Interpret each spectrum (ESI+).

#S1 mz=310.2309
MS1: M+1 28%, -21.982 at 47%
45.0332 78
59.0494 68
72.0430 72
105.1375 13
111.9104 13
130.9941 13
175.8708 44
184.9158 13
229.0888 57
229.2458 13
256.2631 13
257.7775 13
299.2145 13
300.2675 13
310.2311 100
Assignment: Ion formula probably C16H33NNaO3+. Another ion of the same compound would help confirm this. Retention 13.3 min. CE 20.

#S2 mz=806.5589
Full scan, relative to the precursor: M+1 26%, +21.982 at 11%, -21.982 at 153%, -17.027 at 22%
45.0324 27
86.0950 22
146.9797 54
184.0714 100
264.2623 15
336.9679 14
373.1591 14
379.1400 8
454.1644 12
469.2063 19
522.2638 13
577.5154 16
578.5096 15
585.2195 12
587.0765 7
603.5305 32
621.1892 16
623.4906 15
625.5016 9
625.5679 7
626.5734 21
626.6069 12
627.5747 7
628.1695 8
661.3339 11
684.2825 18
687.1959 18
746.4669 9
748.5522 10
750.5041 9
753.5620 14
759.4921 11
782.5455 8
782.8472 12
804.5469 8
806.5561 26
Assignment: Likely the lipid PC 38:6 (C46H80NO8P, [M+H]+). This scan alone may not settle the call. (p = 0.70). Retention 13.3 min. CE 20.
Peak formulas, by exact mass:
  m/z 806.5561 C46H81NO8P+ precursor
  m/z 750.5041 C42H73NO8P+ (C4H8 lost)
  m/z 748.5522 C44H79NO6P+ (C2H2O2 lost)
  m/z 577.5154 C37H69O4+
  m/z 522.2638 C27H41NO7P+
  m/z 454.1644 C21H29NO8P+
  m/z 184.0714 C5H15NO4P+
  m/z 86.0950 C5H12N+
  m/z 45.0324 C2H5O+

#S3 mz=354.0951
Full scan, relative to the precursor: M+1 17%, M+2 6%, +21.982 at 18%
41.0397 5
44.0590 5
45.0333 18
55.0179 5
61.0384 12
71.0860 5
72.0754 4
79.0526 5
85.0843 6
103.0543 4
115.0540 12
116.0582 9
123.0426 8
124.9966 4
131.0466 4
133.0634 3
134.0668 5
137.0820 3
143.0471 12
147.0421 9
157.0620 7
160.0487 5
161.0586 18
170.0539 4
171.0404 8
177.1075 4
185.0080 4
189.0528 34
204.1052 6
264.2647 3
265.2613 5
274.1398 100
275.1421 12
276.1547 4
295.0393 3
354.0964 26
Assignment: Ion C16H20NO6S+, likely [M+H]+ of C16H19NO6S; structure open. (p = 0.89). Retention 13.3 min. CE 20.
Peak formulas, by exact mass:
  m/z 354.0964 C16H20NO6S+ precursor
  m/z 274.1398 C16H20NO3+ (SO3 lost)
  m/z 189.0528 C11H9O3+
  m/z 161.0586 C10H9O2+
  m/z 147.0421 C9H7O2+
  m/z 143.0471 C10H7O+
  m/z 131.0466 C9H7O+
  m/z 123.0426 C7H7O2+
  m/z 115.0540 C9H7+
  m/z 79.0526 C6H7+
  m/z 71.0860 C5H11+
  m/z 55.0179 C3H3O+
  m/z 45.0333 C2H5O+
  m/z 41.0397 C3H5+

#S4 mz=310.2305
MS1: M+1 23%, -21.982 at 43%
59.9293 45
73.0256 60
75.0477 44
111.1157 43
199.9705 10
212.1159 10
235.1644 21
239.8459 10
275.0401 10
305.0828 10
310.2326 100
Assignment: Ion formula probably C16H33NNaO3+. Another ion of the same compound would help confirm this. Retention 13.3 min. CE 20.

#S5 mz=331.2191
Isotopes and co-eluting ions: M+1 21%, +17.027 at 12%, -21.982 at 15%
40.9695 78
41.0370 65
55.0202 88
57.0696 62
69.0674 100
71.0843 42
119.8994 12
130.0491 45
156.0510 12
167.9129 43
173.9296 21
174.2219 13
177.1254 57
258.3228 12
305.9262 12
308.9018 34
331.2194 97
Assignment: Fragments with one fitting formula: 71.0843 C5H11+, 57.0696 C4H9+, 41.0370 C3H5+. Formula: undetermined. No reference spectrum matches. Retention 13.3 min. CE 20.

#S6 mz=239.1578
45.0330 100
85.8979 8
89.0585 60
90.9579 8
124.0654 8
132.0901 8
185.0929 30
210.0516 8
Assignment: Fragments with one fitting formula: 89.0585 C4H9O2+, 45.0330 C2H5O+. Formula: undetermined. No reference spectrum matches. The spectrum may be mixed. Retention 13.3 min. CE 20.

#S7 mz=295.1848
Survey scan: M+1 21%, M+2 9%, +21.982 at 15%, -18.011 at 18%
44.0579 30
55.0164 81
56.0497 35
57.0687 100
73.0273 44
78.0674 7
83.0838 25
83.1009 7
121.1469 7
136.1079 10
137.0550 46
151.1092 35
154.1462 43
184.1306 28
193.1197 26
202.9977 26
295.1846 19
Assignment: Fragments with one fitting formula: 83.0838 C6H11+, 73.0273 C3H5O2+, 57.0687 C4H9+, 56.0497 C3H6N+, 55.0164 C3H3O+. Candidate ion formulas, none certain: C12H27N2O6+ 0.12. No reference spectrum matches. Retention 13.3 min. CE 20.

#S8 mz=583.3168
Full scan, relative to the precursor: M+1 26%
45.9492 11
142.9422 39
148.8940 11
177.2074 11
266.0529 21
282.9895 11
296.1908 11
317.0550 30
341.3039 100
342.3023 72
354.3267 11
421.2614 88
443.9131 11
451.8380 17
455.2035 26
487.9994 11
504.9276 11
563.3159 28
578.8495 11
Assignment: Mass differences fit HF to 563.3159, C6H10O5 to 421.2614. Formula: undetermined. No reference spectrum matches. Retention 13.3 min. CE 20.

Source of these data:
Organism or sample type: Homo sapiens
MS platform: Bruker TIMS tof MS
Preparation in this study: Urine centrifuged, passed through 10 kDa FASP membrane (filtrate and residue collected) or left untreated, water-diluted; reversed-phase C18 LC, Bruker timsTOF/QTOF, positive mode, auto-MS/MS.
This injection: material: urine; extract: untreated raw urine; chromatography: Reversed phase; Bruker Intensity Solo 1.8 C18-2 (2.1 × 100 mm 1.8 μm 90 Å); sample source: Urine
Study: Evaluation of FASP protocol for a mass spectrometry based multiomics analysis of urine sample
